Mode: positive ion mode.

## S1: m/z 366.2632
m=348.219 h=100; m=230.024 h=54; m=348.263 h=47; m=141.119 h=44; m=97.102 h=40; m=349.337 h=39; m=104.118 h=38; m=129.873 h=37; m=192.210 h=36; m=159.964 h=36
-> Best ion formula, uncertain: C21H36NO4+. This scan alone may not settle the call. Eluted at 32.8 min.

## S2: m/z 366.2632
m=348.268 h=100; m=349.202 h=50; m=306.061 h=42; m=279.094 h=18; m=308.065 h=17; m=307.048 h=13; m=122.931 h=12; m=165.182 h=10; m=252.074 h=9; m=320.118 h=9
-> Best ion formula, uncertain: C21H36NO4+. This scan alone may not settle the call. Much of the strong signal is not assigned to this ion. Eluted at 31.7 min.

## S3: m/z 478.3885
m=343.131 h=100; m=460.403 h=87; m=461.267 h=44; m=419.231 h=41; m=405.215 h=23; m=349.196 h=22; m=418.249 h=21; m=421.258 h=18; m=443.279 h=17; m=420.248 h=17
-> Best ion formula, uncertain: C29H52NO4+. Much of the strong signal is not assigned to this ion. Eluted at 32.5 min.

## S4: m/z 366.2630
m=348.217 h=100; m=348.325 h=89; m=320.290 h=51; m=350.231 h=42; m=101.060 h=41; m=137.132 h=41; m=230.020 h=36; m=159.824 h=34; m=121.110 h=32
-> Best ion formula, uncertain: C21H36NO4+. This scan alone may not settle the call. Eluted at 31.5 min.

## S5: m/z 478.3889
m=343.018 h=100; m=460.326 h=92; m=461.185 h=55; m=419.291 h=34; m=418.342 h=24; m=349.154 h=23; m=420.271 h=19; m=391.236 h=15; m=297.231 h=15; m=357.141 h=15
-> Best ion formula, uncertain: C29H52NO4+. This scan alone may not settle the call. Much of the strong signal is not assigned to this ion. Eluted at 32.7 min.

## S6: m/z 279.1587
m=149.023 h=100 <C8H5O3+>
-> Tentatively Dibutyl phthalate, CCCCOC(=O)c1ccccc1C(=O)OCCCC or a related isomer (C16H22O4, [M+H]+). This scan alone may not settle the call. Eluted at 32.3 min.
Chance of each structure for C16H22O4 [M+H]+: Dibutyl phthalate, CCCCOC(=O)c1ccccc1C(=O)OCCCC: 0.43 | Diisobutyl phthalate, CC(C)COC(=O)c1ccccc1C(=O)OCC(C)C: 0.07 | Octyl hydrogen phthalate, CCCCCCCCOC(=O)c1ccccc1C(=O)O: 0.06 | other: 0.44

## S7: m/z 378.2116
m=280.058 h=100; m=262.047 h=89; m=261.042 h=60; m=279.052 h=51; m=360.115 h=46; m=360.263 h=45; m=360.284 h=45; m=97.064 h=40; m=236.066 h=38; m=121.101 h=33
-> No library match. No formula scored well. Small ions: 121.101 C9H13+, 97.064 C6H9O+. Eluted at 31.3 min.

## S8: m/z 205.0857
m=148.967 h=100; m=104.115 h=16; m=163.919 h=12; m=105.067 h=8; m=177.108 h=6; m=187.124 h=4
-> Best ion formula, uncertain: C12H13O3+. This scan alone may not settle the call. Much of the strong signal is not assigned to this ion. Eluted at 31.3 min.

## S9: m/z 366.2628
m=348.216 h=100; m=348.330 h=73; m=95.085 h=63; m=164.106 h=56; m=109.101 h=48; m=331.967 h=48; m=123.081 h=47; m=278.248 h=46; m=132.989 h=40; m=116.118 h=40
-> Best ion formula, uncertain: C21H36NO4+. Eluted at 32.1 min.

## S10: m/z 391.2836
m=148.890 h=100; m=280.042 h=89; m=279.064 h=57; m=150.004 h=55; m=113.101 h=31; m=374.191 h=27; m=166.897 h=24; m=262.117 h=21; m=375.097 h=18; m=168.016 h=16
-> Best ion formula, uncertain: C24H39O4+. Much of the strong signal is not assigned to this ion. Eluted at 31.7 min.

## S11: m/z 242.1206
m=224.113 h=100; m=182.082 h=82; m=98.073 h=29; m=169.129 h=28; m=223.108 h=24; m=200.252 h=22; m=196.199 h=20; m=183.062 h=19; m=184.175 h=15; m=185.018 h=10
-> Best ion formula, uncertain: C12H20NO2S+. This scan alone may not settle the call. Much of the strong signal is not assigned to this ion. Eluted at 32.8 min.

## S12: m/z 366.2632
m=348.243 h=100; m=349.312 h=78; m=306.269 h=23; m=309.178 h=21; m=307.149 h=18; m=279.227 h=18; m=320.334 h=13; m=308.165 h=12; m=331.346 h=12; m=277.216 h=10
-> Best ion formula, uncertain: C21H36NO4+. Much of the strong signal is not assigned to this ion. Eluted at 32.8 min.

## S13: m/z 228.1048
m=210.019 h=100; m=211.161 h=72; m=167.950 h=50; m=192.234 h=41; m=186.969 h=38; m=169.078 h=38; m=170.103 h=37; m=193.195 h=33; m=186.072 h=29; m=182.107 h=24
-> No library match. No formula scored well. Eluted at 32.0 min.

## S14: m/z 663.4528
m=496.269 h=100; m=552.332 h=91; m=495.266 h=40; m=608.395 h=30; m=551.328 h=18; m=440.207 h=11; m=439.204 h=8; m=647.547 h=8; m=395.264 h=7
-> [M+H]+ of C42H63O4P, probably Tris(2,4-di-tert-butylphenyl)phosphate, CC(C)(C)c1ccc(OP(=O)(Oc2ccc(C(C)(C)C)cc2C(C)(C)C)Oc2ccc(C(C)(C)C)cc2C(C)(C)C)c(C(C)(C)C)c1. Eluted at 32.2 min.

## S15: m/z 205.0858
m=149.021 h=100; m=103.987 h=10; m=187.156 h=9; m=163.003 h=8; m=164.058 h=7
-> Best ion formula, uncertain: C12H13O3+. This scan alone may not settle the call. Much of the strong signal is not assigned to this ion. Eluted at 32.6 min.

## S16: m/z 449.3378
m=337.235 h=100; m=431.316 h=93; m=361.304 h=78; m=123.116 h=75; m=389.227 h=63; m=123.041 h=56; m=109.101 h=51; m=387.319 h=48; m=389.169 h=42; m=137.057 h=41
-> Best ion formula, uncertain: C26H45N2O4+. This scan alone may not settle the call. Eluted at 31.5 min.

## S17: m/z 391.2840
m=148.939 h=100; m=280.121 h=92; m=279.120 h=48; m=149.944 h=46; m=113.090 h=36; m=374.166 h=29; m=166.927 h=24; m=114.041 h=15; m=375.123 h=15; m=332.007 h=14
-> Composition C24H39O4+; not identified further. This scan alone may not settle the call. Much of the strong signal is not assigned to this ion. Eluted at 31.3 min.

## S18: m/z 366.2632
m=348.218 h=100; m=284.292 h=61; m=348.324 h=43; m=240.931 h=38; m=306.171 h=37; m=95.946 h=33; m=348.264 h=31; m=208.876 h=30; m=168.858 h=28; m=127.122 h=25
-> Best ion formula, uncertain: C21H36NO4+. This scan alone may not settle the call. Eluted at 31.7 min.

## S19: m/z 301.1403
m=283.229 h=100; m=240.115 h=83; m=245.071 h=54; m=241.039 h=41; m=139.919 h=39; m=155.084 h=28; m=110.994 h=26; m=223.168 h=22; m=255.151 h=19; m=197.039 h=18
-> Best ion formula, uncertain: C16H22NaO4+. This scan alone may not settle the call. Eluted at 32.5 min.

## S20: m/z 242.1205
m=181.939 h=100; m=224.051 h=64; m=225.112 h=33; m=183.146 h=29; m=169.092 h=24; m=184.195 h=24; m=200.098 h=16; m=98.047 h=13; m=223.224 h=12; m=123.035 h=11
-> Best ion formula, uncertain: C12H20NO2S+. This scan alone may not settle the call. Much of the strong signal is not assigned to this ion. Eluted at 31.2 min.

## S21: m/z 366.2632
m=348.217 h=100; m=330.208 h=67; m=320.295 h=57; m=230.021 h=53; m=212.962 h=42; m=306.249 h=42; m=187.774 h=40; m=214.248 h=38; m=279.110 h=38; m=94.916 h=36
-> Best ion formula, uncertain: C21H36NO4+. This scan alone may not settle the call. Eluted at 31.3 min.

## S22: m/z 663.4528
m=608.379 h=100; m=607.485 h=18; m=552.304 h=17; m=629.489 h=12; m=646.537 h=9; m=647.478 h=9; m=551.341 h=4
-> Composition C42H64O4P+; not identified further. This scan alone may not settle the call. Much of the strong signal is not assigned to this ion. Eluted at 32.4 min.

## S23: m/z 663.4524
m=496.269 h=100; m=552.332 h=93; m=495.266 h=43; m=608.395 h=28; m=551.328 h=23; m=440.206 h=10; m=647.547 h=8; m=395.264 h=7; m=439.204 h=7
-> [M+H]+ of C42H63O4P, probably Tris(2,4-di-tert-butylphenyl)phosphate, CC(C)(C)c1ccc(OP(=O)(Oc2ccc(C(C)(C)C)cc2C(C)(C)C)Oc2ccc(C(C)(C)C)cc2C(C)(C)C)c(C(C)(C)C)c1. Eluted at 31.7 min.

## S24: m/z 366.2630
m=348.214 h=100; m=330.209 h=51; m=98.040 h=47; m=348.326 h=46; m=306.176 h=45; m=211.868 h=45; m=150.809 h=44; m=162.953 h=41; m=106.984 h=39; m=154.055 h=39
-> Best ion formula, uncertain: C21H36NO4+. This scan alone may not settle the call. Eluted at 31.9 min.

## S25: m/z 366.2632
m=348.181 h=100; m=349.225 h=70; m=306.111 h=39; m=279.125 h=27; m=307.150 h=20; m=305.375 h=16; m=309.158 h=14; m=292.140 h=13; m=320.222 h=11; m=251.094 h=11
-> Best ion formula, uncertain: C21H36NO4+. This scan alone may not settle the call. Much of the strong signal is not assigned to this ion. Eluted at 31.3 min.

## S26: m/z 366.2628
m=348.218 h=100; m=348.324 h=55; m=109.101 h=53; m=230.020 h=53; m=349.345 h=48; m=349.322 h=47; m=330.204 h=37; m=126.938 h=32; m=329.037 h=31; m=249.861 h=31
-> Best ion formula, uncertain: C21H36NO4+. This scan alone may not settle the call. Eluted at 32.6 min.

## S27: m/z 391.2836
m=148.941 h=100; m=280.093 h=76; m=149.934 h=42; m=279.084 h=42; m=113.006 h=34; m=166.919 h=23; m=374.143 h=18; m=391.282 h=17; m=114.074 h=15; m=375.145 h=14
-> Composition C24H39O4+; not identified further. This scan alone may not settle the call. Much of the strong signal is not assigned to this ion. Eluted at 32.4 min.

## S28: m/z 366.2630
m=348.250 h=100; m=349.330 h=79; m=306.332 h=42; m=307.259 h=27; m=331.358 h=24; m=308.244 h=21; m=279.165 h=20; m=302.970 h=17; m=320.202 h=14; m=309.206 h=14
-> Best ion formula, uncertain: C21H36NO4+. Much of the strong signal is not assigned to this ion. Eluted at 31.9 min.

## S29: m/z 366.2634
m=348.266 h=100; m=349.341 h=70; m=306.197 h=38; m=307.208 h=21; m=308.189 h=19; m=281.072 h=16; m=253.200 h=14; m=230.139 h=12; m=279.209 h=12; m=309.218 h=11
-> Best ion formula, uncertain: C21H36NO4+. This scan alone may not settle the call. Much of the strong signal is not assigned to this ion. Eluted at 32.4 min.

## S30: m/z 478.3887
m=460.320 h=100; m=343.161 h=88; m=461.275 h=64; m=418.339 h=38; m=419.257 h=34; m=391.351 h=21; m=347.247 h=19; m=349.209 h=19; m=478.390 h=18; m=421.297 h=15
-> Best ion formula, uncertain: C29H52NO4+. This scan alone may not settle the call. Much of the strong signal is not assigned to this ion. Eluted at 32.0 min.

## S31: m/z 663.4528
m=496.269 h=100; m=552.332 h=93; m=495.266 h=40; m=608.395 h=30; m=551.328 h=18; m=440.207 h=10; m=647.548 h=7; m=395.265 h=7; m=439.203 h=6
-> [M+H]+ of C42H63O4P, probably Tris(2,4-di-tert-butylphenyl)phosphate, CC(C)(C)c1ccc(OP(=O)(Oc2ccc(C(C)(C)C)cc2C(C)(C)C)Oc2ccc(C(C)(C)C)cc2C(C)(C)C)c(C(C)(C)C)c1. Eluted at 32.4 min.

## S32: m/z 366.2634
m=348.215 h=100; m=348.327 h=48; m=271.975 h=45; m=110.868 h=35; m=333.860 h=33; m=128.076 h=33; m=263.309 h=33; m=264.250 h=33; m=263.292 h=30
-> Best ion formula, uncertain: C21H36NO4+. This scan alone may not settle the call. Eluted at 32.3 min.

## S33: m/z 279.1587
m=149.023 h=100 <C8H5O3+>; m=279.155 h=5
-> Ion C16H23O4+, likely [M+H]+ of C16H22O4; structure open. Likely class: Benzene and substituted derivatives. Eluted at 31.4 min.
Chance of each structure for C16H22O4 [M+H]+: Dibutyl phthalate, CCCCOC(=O)c1ccccc1C(=O)OCCCC: 0.27 | Diisobutyl phthalate, CC(C)COC(=O)c1ccccc1C(=O)OCC(C)C: 0.06 | Octyl hydrogen phthalate, CCCCCCCCOC(=O)c1ccccc1C(=O)O: 0.05 | other: 0.62

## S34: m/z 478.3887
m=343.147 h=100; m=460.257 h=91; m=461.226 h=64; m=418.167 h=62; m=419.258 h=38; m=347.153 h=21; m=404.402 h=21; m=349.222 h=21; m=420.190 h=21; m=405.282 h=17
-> Best ion formula, uncertain: C29H52NO4+. This scan alone may not settle the call. Much of the strong signal is not assigned to this ion. Eluted at 31.6 min.

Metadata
Organism: Homo sapiens
MS platform: LTQ Velos ETD
Method: LC-MS/MS lipidomics positive mode
Clinical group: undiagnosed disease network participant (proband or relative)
Material: blood plasma
Dataset: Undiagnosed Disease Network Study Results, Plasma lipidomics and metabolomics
